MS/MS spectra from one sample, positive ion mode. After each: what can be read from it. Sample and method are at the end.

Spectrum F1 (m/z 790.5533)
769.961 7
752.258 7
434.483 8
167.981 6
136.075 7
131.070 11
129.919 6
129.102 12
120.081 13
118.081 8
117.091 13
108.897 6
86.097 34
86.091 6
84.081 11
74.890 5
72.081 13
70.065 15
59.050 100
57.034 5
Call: Low-mass fragments fit 131.070 C6H11O3+, 129.102 C6H13N2O+, 120.081 C8H10N+, 86.097 C5H12N+, 84.081 C5H10N+, 72.081 C4H10N+, 70.065 C4H8N+, 59.050 C3H7O+, 57.034 C3H5O+. Possible markers: 86.097 (leucine or isoleucine immonium). No formula scored well. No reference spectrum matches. Retention 5.9 min.

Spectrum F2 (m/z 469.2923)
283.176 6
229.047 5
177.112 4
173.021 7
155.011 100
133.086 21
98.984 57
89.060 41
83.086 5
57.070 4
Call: Likely the lipid LPG O-16:1 (C22H45O8P, [M+H]+). Retention 7.0 min.
Peaks: 229.047 = C6H14O7P+; 177.112 = C8H17O4+; 173.021 = C3H10O6P+; 155.011 = C3H8O5P+; 133.086 = C6H13O3+; 98.984 = H4O4P+; 89.060 = C4H9O2+; 83.086 = C6H11+; 57.070 = C4H9+

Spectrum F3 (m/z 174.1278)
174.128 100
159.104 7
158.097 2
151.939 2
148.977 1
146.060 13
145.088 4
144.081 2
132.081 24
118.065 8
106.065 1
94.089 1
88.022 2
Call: [M+H]+ of C12H15N; best candidate, uncertain: 2,2,4-Trimethyl-1,2-dihydroquinoline, CC1=CC(C)(C)Nc2ccccc21. Retention 5.9 min.
Chance of each structure for C12H15N [M+H]+: 59% 2,2,4-Trimethyl-1,2-dihydroquinoline, CC1=CC(C)(C)Nc2ccccc21; 41% other
Peaks: 174.128 = C12H16N+ (precursor); 159.104 = C11H13N+•; 158.097 = C11H12N+; 145.088 = C10H11N+•; 144.081 = C10H10N+; 132.081 = C9H10N+; 118.065 = C8H8N+; 106.065 = C7H8N+

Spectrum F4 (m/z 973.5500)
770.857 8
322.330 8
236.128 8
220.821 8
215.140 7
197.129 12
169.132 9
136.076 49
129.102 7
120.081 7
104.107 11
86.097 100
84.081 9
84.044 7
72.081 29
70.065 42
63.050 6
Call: Low-mass fragments fit 136.076 C8H10NO+, 129.102 C6H13N2O+, 120.081 C8H10N+, 104.107 C5H14NO+, 86.097 C5H12N+, 84.081 C5H10N+, 84.044 C4H6NO+, 72.081 C4H10N+, 70.065 C4H8N+. Possible markers: 136.076 (tyrosine immonium), 86.097 (leucine or isoleucine immonium), 70.065 (proline immonium). No formula scored well. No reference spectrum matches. Retention 6.2 min.

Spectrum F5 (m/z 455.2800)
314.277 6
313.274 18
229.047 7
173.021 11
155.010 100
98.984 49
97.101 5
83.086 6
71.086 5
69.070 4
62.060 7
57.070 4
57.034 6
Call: Low-mass fragments fit 97.101 C7H13+, 83.086 C6H11+, 62.060 C2H8NO+, 57.034 C3H5O+. No formula scored well. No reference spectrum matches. Retention 6.3 min.

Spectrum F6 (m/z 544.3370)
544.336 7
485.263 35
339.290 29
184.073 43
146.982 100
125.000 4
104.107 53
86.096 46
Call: Likely the lipid LPC 18:1 (C26H52NO7P, [M+Na]+). Retention 6.2 min.
Peaks: 544.336 = C26H52NNaO7P+ (precursor); 485.263 = C23H43NaO7P+; 339.290 = C21H39O3+; 146.982 = C2H5NaO4P+; 104.107 = C5H14NO+; 86.096 = C5H12N+

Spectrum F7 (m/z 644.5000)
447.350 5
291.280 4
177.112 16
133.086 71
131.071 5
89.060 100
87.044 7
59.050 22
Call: Low-mass fragments fit 133.086 C6H13O3+, 89.060 C4H9O2+, 87.044 C4H7O2+, 59.050 C3H7O+. Possible markers: 133.086 (polyethylene glycol unit), 89.060 (polyethylene glycol unit). No formula scored well. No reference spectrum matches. Retention 6.8 min.

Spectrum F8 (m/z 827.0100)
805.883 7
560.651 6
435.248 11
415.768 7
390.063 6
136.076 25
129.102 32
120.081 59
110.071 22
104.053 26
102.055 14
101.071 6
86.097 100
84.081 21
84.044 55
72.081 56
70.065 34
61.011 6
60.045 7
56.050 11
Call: Low-mass fragments fit 136.076 C8H10NO+, 120.081 C8H10N+, 110.071 C5H8N3+, 102.055 C4H8NO2+, 101.071 C4H9N2O+, 86.097 C5H12N+, 84.081 C5H10N+, 84.044 C4H6NO+, 72.081 C4H10N+, 70.065 C4H8N+, 60.045 C2H6NO+, 56.050 C3H6N+. Possible markers: 136.076 (tyrosine immonium), 120.081 (phenylalanine immonium), 110.071 (histidine immonium). No formula scored well. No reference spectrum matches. Retention 5.7 min.

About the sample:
Organism: Mus musculus
Mass spectrometer: Q Exactive
Study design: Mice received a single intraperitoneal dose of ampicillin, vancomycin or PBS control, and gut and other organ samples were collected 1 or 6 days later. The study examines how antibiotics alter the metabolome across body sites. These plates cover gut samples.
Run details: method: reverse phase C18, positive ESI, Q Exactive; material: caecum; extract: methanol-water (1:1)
Title: ABX 3D Mouse Plates 1-16
Keywords: 3DMouse
